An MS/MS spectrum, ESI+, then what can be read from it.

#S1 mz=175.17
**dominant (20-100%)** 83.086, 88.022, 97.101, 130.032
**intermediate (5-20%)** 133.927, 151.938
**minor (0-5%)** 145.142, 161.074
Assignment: No confident formula. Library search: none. It comes off at 262 s.

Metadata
Acquired on: Q Exactive
Study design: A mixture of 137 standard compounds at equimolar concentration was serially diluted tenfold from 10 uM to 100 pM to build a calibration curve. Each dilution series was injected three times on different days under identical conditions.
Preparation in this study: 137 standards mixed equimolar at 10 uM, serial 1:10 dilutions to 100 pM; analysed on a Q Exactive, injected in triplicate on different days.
Dose: 1 nM
Material: mixture of 137 standard compounds
Method: Q Exactive
Run type: standard
Dataset: 137 Standarts QE No Background
